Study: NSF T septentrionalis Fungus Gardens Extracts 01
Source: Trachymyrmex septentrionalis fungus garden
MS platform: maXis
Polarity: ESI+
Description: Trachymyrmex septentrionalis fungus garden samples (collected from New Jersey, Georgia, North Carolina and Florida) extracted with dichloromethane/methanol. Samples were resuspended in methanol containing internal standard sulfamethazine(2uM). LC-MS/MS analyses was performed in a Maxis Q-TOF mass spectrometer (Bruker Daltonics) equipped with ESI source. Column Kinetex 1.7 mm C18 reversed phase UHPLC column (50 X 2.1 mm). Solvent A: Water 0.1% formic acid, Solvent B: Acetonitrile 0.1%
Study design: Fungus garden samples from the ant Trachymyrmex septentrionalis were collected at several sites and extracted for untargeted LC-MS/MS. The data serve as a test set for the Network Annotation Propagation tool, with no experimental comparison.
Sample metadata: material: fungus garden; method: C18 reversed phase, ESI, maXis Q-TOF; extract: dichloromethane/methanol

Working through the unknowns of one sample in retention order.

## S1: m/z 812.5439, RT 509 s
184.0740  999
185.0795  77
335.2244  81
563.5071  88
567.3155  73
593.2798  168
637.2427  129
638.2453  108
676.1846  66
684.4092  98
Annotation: Probably PC 36:5;O2, C44H78NO10P, as [M+H]+. (p = 0.71).
Assigned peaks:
m/z 184.0740 C5H15NO4P+

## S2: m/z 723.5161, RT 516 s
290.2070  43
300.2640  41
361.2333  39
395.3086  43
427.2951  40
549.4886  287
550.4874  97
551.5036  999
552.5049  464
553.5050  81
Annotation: Likely formula C38H75O10P ([M+H]+, ion C38H76O10P+). (p = 0.92).
Assigned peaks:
m/z 549.4886 C35H65O4+
m/z 551.5036 C35H67O4+

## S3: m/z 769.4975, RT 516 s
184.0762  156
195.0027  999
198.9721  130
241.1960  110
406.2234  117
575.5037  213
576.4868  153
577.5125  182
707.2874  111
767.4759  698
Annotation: Ion formula probably C40H75NaO10P+.
Assigned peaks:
m/z 195.0027 C3H9NaO6P+
m/z 241.1960 C18H25+
m/z 406.2234 C21H36NaO4P+•
m/z 575.5037 C37H67O4+

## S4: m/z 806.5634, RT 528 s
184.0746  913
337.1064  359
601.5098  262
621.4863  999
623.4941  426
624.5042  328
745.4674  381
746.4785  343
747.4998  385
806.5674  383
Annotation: Ion formula probably C44H82NNaO8P+. A better scan would help confirm this. (p = 0.74).
Assigned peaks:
m/z 184.0746 C12H10NO+
m/z 806.5674 C44H82NNaO8P+ precursor

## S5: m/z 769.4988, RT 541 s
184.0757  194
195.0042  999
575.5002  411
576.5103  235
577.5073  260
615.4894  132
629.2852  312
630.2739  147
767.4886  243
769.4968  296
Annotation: Ion formula probably C40H75NaO10P+.

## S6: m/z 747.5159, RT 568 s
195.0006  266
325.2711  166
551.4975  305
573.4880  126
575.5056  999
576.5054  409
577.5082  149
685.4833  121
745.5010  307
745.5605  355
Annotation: Ion formula probably C40H76O10P+.

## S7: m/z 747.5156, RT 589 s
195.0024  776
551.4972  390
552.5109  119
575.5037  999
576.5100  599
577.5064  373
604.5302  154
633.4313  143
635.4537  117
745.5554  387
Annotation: Ion formula probably C40H76O10P+.
Assigned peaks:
m/z 575.5037 C37H67O4+
m/z 576.5100 C37H68O4+•

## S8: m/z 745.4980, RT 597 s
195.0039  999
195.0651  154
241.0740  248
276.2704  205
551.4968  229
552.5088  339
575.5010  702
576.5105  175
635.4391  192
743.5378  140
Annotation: Ion formula probably C38H75NaO10P+. (p = 0.90).
Assigned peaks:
m/z 195.0651 C10H11O4+

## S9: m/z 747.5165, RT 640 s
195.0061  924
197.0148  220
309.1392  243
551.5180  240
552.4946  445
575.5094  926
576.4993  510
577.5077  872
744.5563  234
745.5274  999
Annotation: Ion formula probably C40H76O10P+. A better scan would help confirm this.

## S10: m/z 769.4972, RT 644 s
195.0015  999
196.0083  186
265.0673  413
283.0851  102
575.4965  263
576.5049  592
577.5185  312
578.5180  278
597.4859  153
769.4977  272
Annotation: Composition C40H75NaO10P+; not identified further. (p = 0.95)

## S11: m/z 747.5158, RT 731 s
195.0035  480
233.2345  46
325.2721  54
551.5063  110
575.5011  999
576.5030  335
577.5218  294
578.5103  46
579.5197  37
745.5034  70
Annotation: Ion formula probably C40H76O10P+.
Assigned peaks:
m/z 325.2721 C20H37O3+
m/z 575.5011 C37H67O4+
